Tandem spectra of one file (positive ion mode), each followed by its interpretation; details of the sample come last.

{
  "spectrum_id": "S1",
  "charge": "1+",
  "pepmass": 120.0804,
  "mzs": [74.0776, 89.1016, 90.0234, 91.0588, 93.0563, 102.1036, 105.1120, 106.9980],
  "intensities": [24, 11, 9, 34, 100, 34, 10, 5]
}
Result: Ion formula probably C8H10N+. This scan alone may not settle the call. Eluted at 504 s.

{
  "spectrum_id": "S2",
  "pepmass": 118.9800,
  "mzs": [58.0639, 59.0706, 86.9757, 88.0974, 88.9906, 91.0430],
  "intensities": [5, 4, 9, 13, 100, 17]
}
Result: Reads as inorganic or metal-containing ion. This scan alone may not settle the call. Eluted at 507 s.

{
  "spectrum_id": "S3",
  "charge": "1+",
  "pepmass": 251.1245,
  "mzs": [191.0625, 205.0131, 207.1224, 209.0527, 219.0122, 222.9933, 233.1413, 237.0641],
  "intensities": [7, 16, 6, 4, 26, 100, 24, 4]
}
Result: Ion formula C12H20NaO4+; adduct and structure open. This ion alone may not settle the call. Much of the strong signal is not assigned to this ion. Eluted at 521 s.

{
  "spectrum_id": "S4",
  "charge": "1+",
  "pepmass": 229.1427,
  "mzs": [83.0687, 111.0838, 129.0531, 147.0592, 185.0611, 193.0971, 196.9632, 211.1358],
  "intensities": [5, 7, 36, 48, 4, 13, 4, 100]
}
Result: Ion formula probably C12H21O4+. This scan alone may not settle the call. Eluted at 523 s.

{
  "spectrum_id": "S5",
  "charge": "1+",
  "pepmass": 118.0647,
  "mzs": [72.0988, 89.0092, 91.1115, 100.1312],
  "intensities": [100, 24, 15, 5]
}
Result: Ion formula probably C8H8N+. This scan alone may not settle the call. Much of the strong signal is not assigned to this ion. Eluted at 530 s.

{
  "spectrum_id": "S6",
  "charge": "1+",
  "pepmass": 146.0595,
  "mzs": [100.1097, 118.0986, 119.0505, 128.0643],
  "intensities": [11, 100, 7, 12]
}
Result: Ion formula probably C9H8NO+. This scan alone may not settle the call. Much of the strong signal is not assigned to this ion. Eluted at 542 s.

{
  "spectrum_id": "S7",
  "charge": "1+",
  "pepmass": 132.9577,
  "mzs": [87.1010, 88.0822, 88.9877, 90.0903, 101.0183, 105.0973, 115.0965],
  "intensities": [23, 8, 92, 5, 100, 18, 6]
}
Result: Reads as inorganic or metal-containing ion. This scan alone may not settle the call. Eluted at 548 s.

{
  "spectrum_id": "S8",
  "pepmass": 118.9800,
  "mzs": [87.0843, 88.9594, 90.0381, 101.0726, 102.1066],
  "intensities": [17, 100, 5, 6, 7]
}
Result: Reads as inorganic or metal-containing ion. This scan alone may not settle the call. Eluted at 550 s.

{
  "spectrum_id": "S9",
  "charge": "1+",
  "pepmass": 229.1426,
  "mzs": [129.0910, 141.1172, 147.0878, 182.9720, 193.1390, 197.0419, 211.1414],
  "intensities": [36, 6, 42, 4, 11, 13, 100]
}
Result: Ion formula probably C12H21O4+. This scan alone may not settle the call. Much of the strong signal is not assigned to this ion. Eluted at 550 s.

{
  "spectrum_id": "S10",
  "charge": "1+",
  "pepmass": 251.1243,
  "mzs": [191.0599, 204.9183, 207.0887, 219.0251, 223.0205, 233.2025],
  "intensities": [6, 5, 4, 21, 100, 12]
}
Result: Ion formula probably C12H20NaO4+. This ion alone may not settle the call. Much of the strong signal is not assigned to this ion. Eluted at 551 s.

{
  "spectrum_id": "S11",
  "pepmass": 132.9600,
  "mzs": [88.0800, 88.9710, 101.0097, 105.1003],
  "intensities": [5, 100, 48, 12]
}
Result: Reads as inorganic or metal-containing ion. This scan alone may not settle the call. Eluted at 568 s.

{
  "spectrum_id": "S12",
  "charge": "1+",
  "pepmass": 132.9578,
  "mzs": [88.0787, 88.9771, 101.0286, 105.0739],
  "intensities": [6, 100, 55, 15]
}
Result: Reads as inorganic or metal-containing ion. This scan alone may not settle the call. Eluted at 569 s.

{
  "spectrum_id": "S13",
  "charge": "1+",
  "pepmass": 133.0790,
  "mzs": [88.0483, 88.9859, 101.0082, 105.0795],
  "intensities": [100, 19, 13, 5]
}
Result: Ion formula probably C5H13N2S+. This scan alone may not settle the call. Much of the strong signal is not assigned to this ion. Eluted at 577 s.

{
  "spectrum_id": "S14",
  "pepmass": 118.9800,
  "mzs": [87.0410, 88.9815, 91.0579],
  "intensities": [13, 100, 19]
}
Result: Reads as inorganic or metal-containing ion. This scan alone may not settle the call. Eluted at 600 s.

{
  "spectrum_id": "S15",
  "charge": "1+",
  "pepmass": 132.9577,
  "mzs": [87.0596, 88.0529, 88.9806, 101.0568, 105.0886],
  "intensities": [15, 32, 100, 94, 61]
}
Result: Reads as inorganic or metal-containing ion. This scan alone may not settle the call. Eluted at 606 s.

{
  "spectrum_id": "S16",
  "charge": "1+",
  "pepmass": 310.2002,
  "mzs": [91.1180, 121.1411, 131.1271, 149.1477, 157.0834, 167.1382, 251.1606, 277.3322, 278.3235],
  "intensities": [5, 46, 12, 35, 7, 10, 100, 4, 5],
  "label": ["", "", "", "", "C6H14NaO3+", "", "C13H24NaO3+", "", ""]
}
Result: Likely formula C15H29NO4 ([M+Na]+, ion C15H29NNaO4+). Likely class: Fatty Acyls. This ion alone may not settle the call. Eluted at 620 s.

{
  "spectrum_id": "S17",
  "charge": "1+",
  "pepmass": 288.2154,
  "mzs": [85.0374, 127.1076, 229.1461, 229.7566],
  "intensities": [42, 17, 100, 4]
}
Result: Ion formula probably C15H30NO4+. This scan alone may not settle the call. Much of the strong signal is not assigned to this ion. Eluted at 627 s.

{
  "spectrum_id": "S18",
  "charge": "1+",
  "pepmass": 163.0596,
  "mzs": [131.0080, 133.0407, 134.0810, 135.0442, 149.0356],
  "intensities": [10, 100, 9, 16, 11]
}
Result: Ion formula probably C6H11O5+. This scan alone may not settle the call. Much of the strong signal is not assigned to this ion. Eluted at 630 s.

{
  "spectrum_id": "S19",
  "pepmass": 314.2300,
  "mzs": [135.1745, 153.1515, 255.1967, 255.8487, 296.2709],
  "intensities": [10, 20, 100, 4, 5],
  "label": ["", "", "C15H27O3+", "", ""]
}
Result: Ion formula probably C17H32NO4+. This scan alone may not settle the call. Eluted at 651 s.

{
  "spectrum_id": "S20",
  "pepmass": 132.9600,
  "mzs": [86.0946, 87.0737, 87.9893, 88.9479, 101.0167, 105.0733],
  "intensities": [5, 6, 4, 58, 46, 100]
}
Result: Reads as inorganic or metal-containing ion. This scan alone may not settle the call. Eluted at 658 s.

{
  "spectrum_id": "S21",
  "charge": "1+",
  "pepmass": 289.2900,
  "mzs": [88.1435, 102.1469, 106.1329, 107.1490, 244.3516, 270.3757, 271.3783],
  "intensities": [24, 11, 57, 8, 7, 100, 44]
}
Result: Ion formula probably C17H38NO2+. What was isolated is the M+1 isotope of that ion. Eluted at 663 s.

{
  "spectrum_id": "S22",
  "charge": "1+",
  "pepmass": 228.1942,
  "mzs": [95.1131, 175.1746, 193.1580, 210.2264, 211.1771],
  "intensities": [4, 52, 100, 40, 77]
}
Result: Ion formula probably C13H26NO2+. Much of the strong signal is not assigned to this ion. Eluted at 665 s.

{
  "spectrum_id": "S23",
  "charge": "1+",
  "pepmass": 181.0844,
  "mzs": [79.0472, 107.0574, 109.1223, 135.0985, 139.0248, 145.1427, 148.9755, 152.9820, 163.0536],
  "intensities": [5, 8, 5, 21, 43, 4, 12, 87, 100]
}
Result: Ion formula probably C10H13O3+. This scan alone may not settle the call. Much of the strong signal is not assigned to this ion. Eluted at 666 s.

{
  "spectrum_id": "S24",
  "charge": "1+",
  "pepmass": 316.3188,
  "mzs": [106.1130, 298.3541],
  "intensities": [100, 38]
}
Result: Ion formula probably C19H42NO2+. This scan alone may not settle the call. Much of the strong signal is not assigned to this ion. Eluted at 670 s.

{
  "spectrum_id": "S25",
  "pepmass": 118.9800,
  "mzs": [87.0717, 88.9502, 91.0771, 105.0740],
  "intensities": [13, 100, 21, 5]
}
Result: Reads as inorganic or metal-containing ion. This scan alone may not settle the call. Eluted at 688 s.

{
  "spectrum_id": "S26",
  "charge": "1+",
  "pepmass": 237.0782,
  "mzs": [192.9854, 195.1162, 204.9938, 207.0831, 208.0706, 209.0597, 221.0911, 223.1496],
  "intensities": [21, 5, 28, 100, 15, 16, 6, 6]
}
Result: Reads as siloxane background ion. This scan alone may not settle the call. Eluted at 690 s.

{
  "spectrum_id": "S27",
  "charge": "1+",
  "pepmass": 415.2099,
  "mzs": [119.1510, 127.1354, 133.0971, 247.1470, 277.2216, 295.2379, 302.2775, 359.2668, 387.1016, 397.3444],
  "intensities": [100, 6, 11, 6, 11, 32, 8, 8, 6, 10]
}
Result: Ion formula probably C24H31O6+. This scan alone may not settle the call. Much of the strong signal is not assigned to this ion. Eluted at 690 s.

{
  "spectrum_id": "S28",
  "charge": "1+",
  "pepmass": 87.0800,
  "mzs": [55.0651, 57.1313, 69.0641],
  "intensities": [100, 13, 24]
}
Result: Ion formula C5H11O+; adduct and structure open. This scan alone may not settle the call. Much of the strong signal is not assigned to this ion. Eluted at 706 s.

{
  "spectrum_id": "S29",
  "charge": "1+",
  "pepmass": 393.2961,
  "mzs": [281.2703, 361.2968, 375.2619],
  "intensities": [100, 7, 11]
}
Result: Ion formula probably C22H42NaO4+. This ion alone may not settle the call. Eluted at 709 s.

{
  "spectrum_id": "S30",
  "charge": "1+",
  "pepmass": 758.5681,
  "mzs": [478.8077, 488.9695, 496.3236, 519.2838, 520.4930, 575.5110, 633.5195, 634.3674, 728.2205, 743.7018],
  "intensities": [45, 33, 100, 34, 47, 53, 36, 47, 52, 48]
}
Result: Ion formula probably C42H81NO8P+. This scan alone may not settle the call. Eluted at 709 s.

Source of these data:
Organism or sample type: Homo sapiens
MS platform: LTQ Orbitrap Velos (Thermo Scientific)
Study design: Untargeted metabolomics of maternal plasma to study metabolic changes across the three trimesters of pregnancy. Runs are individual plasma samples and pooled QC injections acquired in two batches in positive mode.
Material: maternal plasma
Project: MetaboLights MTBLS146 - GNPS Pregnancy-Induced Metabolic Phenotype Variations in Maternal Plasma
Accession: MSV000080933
